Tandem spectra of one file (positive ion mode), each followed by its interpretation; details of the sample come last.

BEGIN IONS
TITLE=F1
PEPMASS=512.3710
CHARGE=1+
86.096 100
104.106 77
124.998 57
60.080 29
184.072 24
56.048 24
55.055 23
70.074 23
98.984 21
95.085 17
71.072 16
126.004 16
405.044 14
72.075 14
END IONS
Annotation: Likely formula C25H54NO7P ([M+H]+, ion C25H55NO7P+). Class: Glycerophospholipids. Observed at 2.5 min.
Peaks:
- 184.072: C5H15NO4P+
- 104.106: C5H14NO+
- 98.984: H4O4P+
- 95.085: C7H11+
- 86.096: C5H12N+
- 60.080: C3H10N+
- 56.048: C3H6N+
Structure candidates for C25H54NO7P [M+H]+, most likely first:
- 30% 1-O-(2-methoxyhexadecyl)-glycerol-3-phosphocholine, CCCCCCCCCCCCCCC(COCC(O)COP(=O)([O-])OCC[N+](C)(C)C)OC
- 70% other

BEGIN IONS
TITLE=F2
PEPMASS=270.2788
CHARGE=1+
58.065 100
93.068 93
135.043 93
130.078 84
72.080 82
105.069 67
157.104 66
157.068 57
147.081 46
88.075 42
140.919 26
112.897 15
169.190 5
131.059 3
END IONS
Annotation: Ion formula probably C17H36NO+. May be an in-source fragment. Observed at 2.6 min.

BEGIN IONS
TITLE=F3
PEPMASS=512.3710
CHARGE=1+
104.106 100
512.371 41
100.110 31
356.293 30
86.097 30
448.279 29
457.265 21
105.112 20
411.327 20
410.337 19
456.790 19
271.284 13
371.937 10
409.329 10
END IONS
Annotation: Ion formula probably C25H55NO7P+. Observed at 2.6 min.

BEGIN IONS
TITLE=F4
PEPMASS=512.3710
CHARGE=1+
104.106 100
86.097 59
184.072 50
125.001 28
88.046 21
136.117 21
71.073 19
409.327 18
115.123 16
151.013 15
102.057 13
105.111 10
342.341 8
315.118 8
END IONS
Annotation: Likely formula C25H54NO7P ([M+H]+, ion C25H55NO7P+). A better scan would help confirm this. Observed at 2.6 min.
Peaks:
- 184.072: C5H15NO4P+
- 104.106: C5H14NO+
- 86.097: C5H12N+
Structure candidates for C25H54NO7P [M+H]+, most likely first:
- 37% 1-O-(2-methoxyhexadecyl)-glycerol-3-phosphocholine, CCCCCCCCCCCCCCC(COCC(O)COP(=O)([O-])OCC[N+](C)(C)C)OC
- 23% CCCCCCCCCCCCCCCC(C)(O)OCC(O)COP(=O)([O-])OCC[N+](C)(C)C
- 4% CCCCCCCCCCCCCCCCCOCC(COP(=O)([O-])OCC[N+](C)(C)C)OO
- 3% CCCCCCCCCCCCCCC(O)COCC(COP(=O)([O-])OCC[N+](C)(C)C)OC
- 33% other

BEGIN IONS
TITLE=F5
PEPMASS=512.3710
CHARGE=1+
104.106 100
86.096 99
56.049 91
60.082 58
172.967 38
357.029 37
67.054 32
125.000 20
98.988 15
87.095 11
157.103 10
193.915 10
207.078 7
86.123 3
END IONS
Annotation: Likely formula C25H54NO7P ([M+H]+, ion C25H55NO7P+). Class: Glycerophospholipids. Observed at 2.6 min.
Peaks:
- 207.078: C8H16O4P+
- 125.000: C2H6O4P+
- 104.106: C5H14NO+
- 86.096: C5H12N+
- 67.054: C5H7+
- 60.082: C3H10N+
- 56.049: C3H6N+
Structure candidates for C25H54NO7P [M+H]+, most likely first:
- 46% 1-O-(2-methoxyhexadecyl)-glycerol-3-phosphocholine, CCCCCCCCCCCCCCC(COCC(O)COP(=O)([O-])OCC[N+](C)(C)C)OC
- 28% CCCCCCCCCCCCCCCC(C)(O)OCC(O)COP(=O)([O-])OCC[N+](C)(C)C
- 5% CCCCCCCCCCCCCCCCCOCC(COP(=O)([O-])OCC[N+](C)(C)C)OO
- 3% CCCCCCCCCCCCCCC(O)COCC(COP(=O)([O-])OCC[N+](C)(C)C)OC
- 18% other

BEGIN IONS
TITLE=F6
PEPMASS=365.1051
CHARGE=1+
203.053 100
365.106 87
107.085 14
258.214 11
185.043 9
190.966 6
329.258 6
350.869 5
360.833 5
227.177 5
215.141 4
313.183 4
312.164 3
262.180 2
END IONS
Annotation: Likely formula C12H22O11 ([M+Na]+, ion C12H22NaO11+). Class: Organooxygen compounds. Observed at 2.6 min.
Peaks:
- 365.106: precursor
- 203.053: C6H12NaO6+
- 190.966: CH3O11+
- 185.043: C6H10NaO5+
- 107.085: C8H11+

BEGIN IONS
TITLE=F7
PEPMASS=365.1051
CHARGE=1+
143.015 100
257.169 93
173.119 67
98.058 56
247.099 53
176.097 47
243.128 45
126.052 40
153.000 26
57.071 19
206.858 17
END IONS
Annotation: Ion formula probably C12H22NaO11+. A better scan would help confirm this. Much of the strong signal is not assigned to this ion. Observed at 2.6 min.

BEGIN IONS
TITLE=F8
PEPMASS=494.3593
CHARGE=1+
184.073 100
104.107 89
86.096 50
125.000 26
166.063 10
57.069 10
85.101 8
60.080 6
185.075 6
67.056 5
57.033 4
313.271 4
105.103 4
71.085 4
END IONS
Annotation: Likely the lipid LPC O-17:1 (C25H52NO6P, [M+H]+). Observed at 2.6 min.
Peaks:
- 184.073: C5H15NO4P+
- 166.063: C5H13NO3P+
- 125.000: C2H6O4P+
- 104.107: C5H14NO+
- 86.096: C5H12N+
- 85.101: C6H13+
- 60.080: C3H10N+
- 57.069: C4H9+
- 57.033: C3H5O+

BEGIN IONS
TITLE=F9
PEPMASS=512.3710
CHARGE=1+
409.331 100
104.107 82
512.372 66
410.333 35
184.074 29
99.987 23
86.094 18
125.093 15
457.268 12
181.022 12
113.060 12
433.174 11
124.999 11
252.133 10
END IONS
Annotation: Likely formula C25H54NO7P ([M+H]+, ion C25H55NO7P+). Class: Glycerophospholipids. Observed at 2.6 min.
Peaks:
- 512.372: precursor
- 409.331: C25H45O4+
- 184.074: C5H15NO4P+
- 124.999: C2H6O4P+
- 113.060: C6H9O2+
- 104.107: C5H14NO+
Structure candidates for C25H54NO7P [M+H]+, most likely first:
- 30% 1-O-(2-methoxyhexadecyl)-glycerol-3-phosphocholine, CCCCCCCCCCCCCCC(COCC(O)COP(=O)([O-])OCC[N+](C)(C)C)OC
- 21% CCCCCCCCCCCCCCC(O)COCC(COP(=O)([O-])OCC[N+](C)(C)C)OC
- 12% CCCCCCCCCCCCCCCC(C)(O)OCC(O)COP(=O)([O-])OCC[N+](C)(C)C
- 4% CCCCCCCCCCCCCCCCCOCC(COP(=O)([O-])OCC[N+](C)(C)C)OO
- 33% other

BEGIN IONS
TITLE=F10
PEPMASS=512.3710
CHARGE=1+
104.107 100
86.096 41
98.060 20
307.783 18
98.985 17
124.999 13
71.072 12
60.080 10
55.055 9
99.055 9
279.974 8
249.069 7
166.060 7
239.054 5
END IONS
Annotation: Likely formula C25H54NO7P ([M+H]+, ion C25H55NO7P+). Class: Glycerophospholipids. Observed at 2.6 min.
Peaks:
- 124.999: C2H6O4P+
- 104.107: C5H14NO+
- 98.985: H4O4P+
- 98.060: C5H8NO+
- 86.096: C5H12N+
- 60.080: C3H10N+
- 55.055: C4H7+
Structure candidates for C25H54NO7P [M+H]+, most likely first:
- 22% 1-O-(2-methoxyhexadecyl)-glycerol-3-phosphocholine, CCCCCCCCCCCCCCC(COCC(O)COP(=O)([O-])OCC[N+](C)(C)C)OC
- 4% CCCCCCCCCCCCCCCC(C)(O)OCC(O)COP(=O)([O-])OCC[N+](C)(C)C
- 74% other

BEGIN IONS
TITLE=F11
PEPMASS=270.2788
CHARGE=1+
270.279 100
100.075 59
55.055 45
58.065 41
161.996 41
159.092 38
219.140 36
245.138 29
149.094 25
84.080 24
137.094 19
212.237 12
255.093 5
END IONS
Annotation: Ion formula probably C17H36NO+. A better scan would help confirm this. Observed at 2.6 min.

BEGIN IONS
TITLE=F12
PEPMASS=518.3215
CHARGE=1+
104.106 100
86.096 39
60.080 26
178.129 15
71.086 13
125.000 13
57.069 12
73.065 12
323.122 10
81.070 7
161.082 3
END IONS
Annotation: Tentatively the lipid LPC 16:0 (C24H50NO7P, [M+Na]+). Observed at 2.6 min.
Peaks:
- 323.122: C11H25NaO7P+
- 104.106: C5H14NO+
- 86.096: C5H12N+
- 81.070: C6H9+
- 73.065: C4H9O+
- 71.086: C5H11+
- 60.080: C3H10N+
- 57.069: C4H9+

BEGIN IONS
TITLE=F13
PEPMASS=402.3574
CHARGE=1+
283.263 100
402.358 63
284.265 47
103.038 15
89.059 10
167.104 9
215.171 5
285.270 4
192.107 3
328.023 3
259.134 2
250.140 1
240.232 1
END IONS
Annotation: Ion formula probably C23H48NO4+. A better scan would help confirm this. Observed at 2.6 min.
Peaks:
- 402.358: precursor
- 283.263: C18H35O2+
- 103.038: C4H7O3+

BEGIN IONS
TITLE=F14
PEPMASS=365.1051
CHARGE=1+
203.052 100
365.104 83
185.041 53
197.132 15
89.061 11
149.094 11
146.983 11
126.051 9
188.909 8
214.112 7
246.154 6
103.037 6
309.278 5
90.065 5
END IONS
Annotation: Likely formula C12H22O11 ([M+Na]+, ion C12H22NaO11+). Observed at 2.6 min.
Peaks:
- 365.104: precursor
- 203.052: C6H12NaO6+
- 185.041: C6H10NaO5+

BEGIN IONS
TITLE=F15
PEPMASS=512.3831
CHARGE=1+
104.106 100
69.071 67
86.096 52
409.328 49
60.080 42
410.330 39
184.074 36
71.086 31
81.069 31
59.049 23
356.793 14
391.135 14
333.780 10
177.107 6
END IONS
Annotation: Low-mass fragments fit 104.106 C5H14NO+, 86.096 C5H12N+, 81.069 C6H9+, 60.080 C3H10N+, 59.049 C3H7O+. Possible markers: 104.106 (choline). Formula: undetermined. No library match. Observed at 2.7 min.

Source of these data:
Source: Tunicata
Mass spectrometer: 6545 Q-TOF LC/MS
Preparation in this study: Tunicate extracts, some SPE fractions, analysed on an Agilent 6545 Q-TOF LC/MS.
Material: tunicate
Method: Agilent 6545 Q-TOF LC/MS
Study: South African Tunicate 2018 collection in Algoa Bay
